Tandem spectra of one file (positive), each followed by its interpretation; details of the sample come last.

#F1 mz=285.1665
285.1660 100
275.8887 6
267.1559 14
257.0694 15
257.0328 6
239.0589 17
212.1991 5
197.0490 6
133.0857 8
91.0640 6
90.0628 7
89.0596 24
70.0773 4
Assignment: Tentative composition C13H26NaO5+. tR 1.3 min.

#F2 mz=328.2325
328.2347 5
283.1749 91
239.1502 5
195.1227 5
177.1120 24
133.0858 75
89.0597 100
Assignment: [M+NH4]+ of C14H30O7; best candidate, uncertain: CCOCCOCCOCCOCCOCCOCCO. Class: Organooxygen compounds. tR 1.4 min.
Chance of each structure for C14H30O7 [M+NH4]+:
  CCOCCOCCOCCOCCOCCOCCO, p=63%
  something else, p=37%
Fragment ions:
  89.0597 C4H9O2+
  133.0858 C6H13O3+ (loss of C8H21NO4)
  177.1120 C8H17O4+ (loss of C6H17NO3)
  195.1227 C8H19O5+ (loss of C6H15NO2)
  283.1749 C12H27O7+ (loss of C2H7N)
  328.2347 precursor

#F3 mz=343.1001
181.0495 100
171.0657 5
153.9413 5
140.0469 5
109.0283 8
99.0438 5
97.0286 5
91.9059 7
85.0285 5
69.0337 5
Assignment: Tentatively COc1cc(C(=O)OCC2OC(O)C(O)C(O)C2O)cc(OC)c1O or a related isomer (C15H20O10, [M+H-H2O]+). Class: Tannins. tR 1.8 min.
Chance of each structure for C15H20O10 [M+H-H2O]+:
  COc1cc(C(=O)OCC2OC(O)C(O)C(O)C2O)cc(OC)c1O, p=56%
  Benzoic acid + 1O, 2MeO, O-Hex, COc1cc(C(=O)OC2OC(CO)C(O)C(O)C2O)cc(OC)c1O, p=5%
  something else, p=39%
Fragment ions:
  69.0337 C4H5O+
  85.0285 C4H5O2+
  97.0286 C5H5O2+
  99.0438 C5H7O2+
  109.0283 C6H5O2+
  171.0657 C8H11O4+ (loss of C7H8O5)
  181.0495 C9H9O4+ (loss of C6H10O5)

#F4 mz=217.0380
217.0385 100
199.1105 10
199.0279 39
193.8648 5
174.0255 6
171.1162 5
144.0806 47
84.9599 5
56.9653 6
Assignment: Mass differences fit H2O to 199.0279. tR 1.5 min.

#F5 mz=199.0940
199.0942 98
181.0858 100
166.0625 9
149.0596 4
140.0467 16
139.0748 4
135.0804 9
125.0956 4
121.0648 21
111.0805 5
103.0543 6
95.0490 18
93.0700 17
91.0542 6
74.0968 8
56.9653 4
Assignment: Tentative composition C8H16NaO4+. This ion alone may not settle the call. tR 1.2 min.

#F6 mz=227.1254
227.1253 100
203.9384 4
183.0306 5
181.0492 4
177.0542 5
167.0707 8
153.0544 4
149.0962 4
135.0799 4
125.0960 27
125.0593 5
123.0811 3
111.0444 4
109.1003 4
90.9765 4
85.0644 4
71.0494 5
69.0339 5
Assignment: Tentative composition C10H20NaO4+. This spectrum alone may not be enough to confirm it. tR 1.4 min.
Fragment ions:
  69.0339 C4H5O+ (loss of C6H15NaO3)
  71.0494 C4H7O+ (loss of C6H13NaO3)
  85.0644 C5H9O+ (loss of C5H11NaO3)
  109.1003 C8H13+ (loss of C2H7NaO4)
  111.0444 C6H7O2+ (loss of C4H13NaO2)
  123.0811 C8H11O+ (loss of C2H9NaO3)
  125.0593 C7H9O2+ (loss of C3H11NaO2)
  125.0960 C8H13O+ (loss of C2H7NaO3)
  135.0799 C9H11O+ (loss of CH9NaO3)
  149.0962 C10H13O+ (loss of H7NaO3)
  227.1253 precursor

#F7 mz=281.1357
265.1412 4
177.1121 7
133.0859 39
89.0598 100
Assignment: Tentative composition C13H22NaO5+. This ion alone may not settle the call. tR 1.3 min.
Fragment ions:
  89.0598 C4H9O2+ (loss of C9H13NaO3)
  133.0859 C6H13O3+ (loss of C7H9NaO2)
  177.1121 C8H17O4+ (loss of C5H5NaO)

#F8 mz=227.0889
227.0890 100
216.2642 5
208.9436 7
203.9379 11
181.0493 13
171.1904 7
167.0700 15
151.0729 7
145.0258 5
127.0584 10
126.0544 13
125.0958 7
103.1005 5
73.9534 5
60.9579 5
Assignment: Tentative composition C9H16NaO5+. This scan alone may not settle the call. tR 1.2 min.

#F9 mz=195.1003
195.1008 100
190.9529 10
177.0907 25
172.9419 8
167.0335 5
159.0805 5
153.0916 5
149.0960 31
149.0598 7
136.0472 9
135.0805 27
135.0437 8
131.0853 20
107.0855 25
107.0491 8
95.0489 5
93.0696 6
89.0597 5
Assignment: C11H15O3+; most likely C11H14O3 as [M+H]+. No structure assigned. tR 1.2 min.
Chance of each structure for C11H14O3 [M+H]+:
  Galiellalactone, CC1C=C2C(=O)OC3CCC(C1)C23O, p=18%
  Dehydrololiolide, (R)-, CC1(C)CC(=O)CC2(C)OC(=O)C=C12, p=6%
  4a,5-dimethyl-4,5,6,7-tetrahydroisochromene-1,3-dione, CC1CCC=C2C(=O)OC(=O)CC21C, p=4%
  8-methyl-2-oxatricyclo[6.3.0.01,5]undecane-3,9-dione, CC12CCC3CC(=O)OC31CCC2=O, p=3%
  something else, p=69%
Fragment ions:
  93.0696 C7H9+ (loss of C4H6O3)
  95.0489 C6H7O+ (loss of C5H8O2)
  107.0491 C7H7O+ (loss of C4H8O2)
  107.0855 C8H11+ (loss of C3H4O3)
  131.0853 C10H11+ (loss of CH2O2 + H2O)
  135.0437 C8H7O2+ (loss of C3H8O)
  135.0805 C9H11O+ (loss of C2H4O2)
  149.0598 C9H9O2+ (loss of C2H6O)
  149.0960 C10H13O+ (loss of CH2O2)
  153.0916 C9H13O2+ (loss of C2H2O)
  159.0805 C11H11O+ (loss of 2 H2O)
  177.0907 C11H13O2+ (loss of H2O)
  195.1008 precursor

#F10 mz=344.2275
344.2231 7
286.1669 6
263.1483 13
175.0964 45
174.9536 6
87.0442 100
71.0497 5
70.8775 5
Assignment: [M+NH4]+ of C14H30O8; best candidate, uncertain: heptaethylene glycol, OCCOCCOCCOCCOCCOCCOCCO. tR 1.1 min.
Chance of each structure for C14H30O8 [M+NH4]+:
  heptaethylene glycol, OCCOCCOCCOCCOCCOCCOCCO, p=65%
  something else, p=35%
Fragment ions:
  71.0497 C4H7O+
  87.0442 C4H7O2+
  175.0964 C8H15O4+ (loss of C6H19NO4)
  263.1483 C12H23O6+ (loss of C2H11NO2)

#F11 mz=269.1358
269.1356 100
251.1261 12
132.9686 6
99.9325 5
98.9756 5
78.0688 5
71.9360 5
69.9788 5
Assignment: Tentative composition C12H22NaO5+. This scan alone may not settle the call. tR 1.4 min.

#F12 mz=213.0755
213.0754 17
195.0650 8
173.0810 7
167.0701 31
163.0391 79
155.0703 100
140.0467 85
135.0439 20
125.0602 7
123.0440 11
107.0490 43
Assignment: [M+H]+ of C10H12O5, probably Danielone, COc1cc(C(=O)CO)cc(OC)c1O. Class: Organooxygen compounds. tR 1.7 min.
Chance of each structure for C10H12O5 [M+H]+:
  Danielone, COc1cc(C(=O)CO)cc(OC)c1O, p=75%
  something else, p=25%
Fragment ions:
  107.0490 C7H7O+ (loss of C3H6O4)
  123.0440 C7H7O2+ (loss of C3H6O3)
  125.0602 C7H9O2+ (loss of C3H4O3)
  135.0439 C8H7O2+ methylenedioxybenzyl or methoxybenzoyl
  140.0467 C7H8O3+•
  155.0703 C8H11O3+ (*c1cc(OC)c(O)c(OC)c1)
  163.0391 C9H7O3+ (loss of CH6O2)
  167.0701 C9H11O3+ (loss of CH2O2)
  195.0650 C10H11O4+ (loss of H2O)
  213.0754 precursor

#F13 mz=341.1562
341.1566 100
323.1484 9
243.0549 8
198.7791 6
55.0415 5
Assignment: Tentative composition C15H26NaO7+. This scan alone may not settle the call. tR 1.2 min.

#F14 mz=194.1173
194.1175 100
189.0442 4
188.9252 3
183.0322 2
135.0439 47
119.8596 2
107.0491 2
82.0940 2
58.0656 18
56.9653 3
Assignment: C11H16NO2+; most likely C11H16NO2 as [M]+. No structure assigned. tR 1.3 min.
Chance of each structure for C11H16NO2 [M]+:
  (4-carboxyphenyl)methyl-trimethylazanium, C[N+](C)(C)Cc1ccc(C(=O)O)cc1, p=51%
  (3-carboxyphenyl)methyl-trimethylazanium, C[N+](C)(C)Cc1cccc(C(=O)O)c1, p=6%
  something else, p=43%
Fragment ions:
  58.0656 C3H8N+ (loss of C8H8O2)
  107.0491 C7H7O+ (loss of C4H9NO)
  135.0439 C8H7O2+ (loss of C3H9N)
  194.1175 precursor

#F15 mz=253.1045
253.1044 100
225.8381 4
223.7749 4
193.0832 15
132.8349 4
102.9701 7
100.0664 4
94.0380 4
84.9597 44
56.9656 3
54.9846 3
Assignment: Tentative composition C11H18NaO5+. This scan alone may not settle the call. tR 1.4 min.

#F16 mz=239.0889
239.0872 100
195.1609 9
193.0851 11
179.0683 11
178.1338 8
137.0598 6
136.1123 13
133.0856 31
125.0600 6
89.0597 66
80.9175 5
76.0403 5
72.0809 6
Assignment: Mass differences fit C2H4O2 to 179.0683. Low-mass fragments fit 133.0856 C6H13O3+, 125.0600 C7H9O2+, 89.0597 C4H9O2+, 72.0809 C4H10N+. Commonly read as 133.0856 (polyethylene glycol unit), 89.0597 (polyethylene glycol unit), though other structures fit. Tentative formulas, best first: C10H16NaO5+ (score 0.12, explains 52%). tR 1.0 min.

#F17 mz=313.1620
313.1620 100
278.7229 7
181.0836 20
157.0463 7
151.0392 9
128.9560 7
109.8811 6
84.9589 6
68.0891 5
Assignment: Tentative composition C14H26NaO6+. tR 1.5 min.
Fragment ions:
  151.0392 C8H7O3+ (loss of C6H19NaO3)
  157.0463 C5H10NaO4+ (loss of C9H16O2)
  181.0836 C8H14NaO3+ (loss of C6H12O3)
  313.1620 precursor

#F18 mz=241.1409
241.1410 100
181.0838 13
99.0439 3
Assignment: Tentative composition C11H22NaO4+. This scan alone may not settle the call. tR 1.6 min.
Fragment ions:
  99.0439 C5H7O2+ (loss of C6H15NaO2)
  181.0838 C8H14NaO3+ (loss of C3H8O)
  241.1410 precursor

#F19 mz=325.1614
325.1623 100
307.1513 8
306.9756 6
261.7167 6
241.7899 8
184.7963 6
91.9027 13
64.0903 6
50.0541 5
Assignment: Ion formula C15H26NaO6+; adduct and structure open. This scan alone may not settle the call. tR 1.3 min.

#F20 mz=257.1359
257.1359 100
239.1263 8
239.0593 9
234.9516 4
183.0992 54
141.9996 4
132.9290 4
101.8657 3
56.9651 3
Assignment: Tentative composition C11H22NaO5+. This scan alone may not settle the call. tR 1.2 min.
Chance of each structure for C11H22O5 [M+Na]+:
  Methyl 3,7,9-trihydroxydecanoate, COC(=O)CC(O)CCCC(O)CC(C)O, p=6%
  something else, p=94%
Fragment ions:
  183.0992 C8H16NaO3+ (loss of C3H6O2)
  239.1263 C11H20NaO4+ (loss of H2O)
  257.1359 precursor

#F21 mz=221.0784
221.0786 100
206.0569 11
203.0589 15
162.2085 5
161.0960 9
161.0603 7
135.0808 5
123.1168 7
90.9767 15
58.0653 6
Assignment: Tentative composition C10H14NaO4+. This ion alone may not settle the call. tR 1.7 min.

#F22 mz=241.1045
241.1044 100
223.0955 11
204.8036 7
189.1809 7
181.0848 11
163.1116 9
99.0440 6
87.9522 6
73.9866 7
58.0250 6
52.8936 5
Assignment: Ion formula C10H18NaO5+; adduct and structure open. This scan alone may not settle the call. tR 1.6 min.

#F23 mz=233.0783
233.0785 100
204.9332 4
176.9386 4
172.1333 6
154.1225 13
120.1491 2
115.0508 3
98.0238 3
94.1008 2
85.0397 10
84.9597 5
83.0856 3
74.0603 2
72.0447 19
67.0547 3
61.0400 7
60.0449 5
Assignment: Likely inorganic or metal-containing ion. This scan alone may not settle the call. tR 1.7 min.

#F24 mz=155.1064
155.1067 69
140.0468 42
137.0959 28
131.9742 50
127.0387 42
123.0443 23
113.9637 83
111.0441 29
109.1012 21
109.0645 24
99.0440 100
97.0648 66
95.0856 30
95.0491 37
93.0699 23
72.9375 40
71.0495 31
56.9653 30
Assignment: C9H15O2+; most likely C9H14O2 as [M+H]+. No structure assigned. tR 1.2 min.
Fragment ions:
  71.0495 C4H7O+ (loss of C5H8O)
  93.0699 C7H9+ (loss of C2H6O2)
  95.0491 C6H7O+ (loss of C3H8O)
  95.0856 C7H11+ (loss of C2H4O2)
  97.0648 C6H9O+ (loss of C3H6O)
  99.0440 C5H7O2+ (loss of C4H8)
  109.0645 C7H9O+ (loss of C2H6O)
  109.1012 C8H13+ (loss of CH2O2)
  111.0441 C6H7O2+ (loss of C3H8)
  137.0959 C9H13O+ (loss of H2O)
  155.1067 precursor

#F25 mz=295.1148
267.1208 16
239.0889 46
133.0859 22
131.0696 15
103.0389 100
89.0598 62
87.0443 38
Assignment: Tentative composition C13H20NaO6+. This ion alone may not settle the call. tR 1.3 min.
Fragment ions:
  87.0443 C4H7O2+
  89.0598 C4H9O2+
  103.0389 C4H7O3+ (loss of C9H13NaO3)
  131.0696 C6H11O3+ (loss of C7H9NaO3)
  133.0859 C6H13O3+ (loss of C7H7NaO3)
  239.0889 C10H16NaO5+ (loss of C3H4O)
  267.1208 C12H20NaO5+ (loss of CO)

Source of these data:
Species: Homo sapiens
Mass spectrometer: Q Exactive
Study design: Swab samples from skin, nasal cavity, saliva and stool of a single patient with a Staphylococcus aureus device infection were profiled by untargeted metabolomics during bacteriophage therapy added to antibiotics. The design follows the patient over time to see whether metabolite profiles change during therapy.
Sample metadata: extract: ethanol-water (1:1); time: day 26; treatment: bacteriophage therapy with antibiotics; method: C18 reverse phase, positive ESI, Q Exactive; material: skin swab; clinical group: Staphylococcus aureus device infection
Dataset: Bacteriophage
Accession: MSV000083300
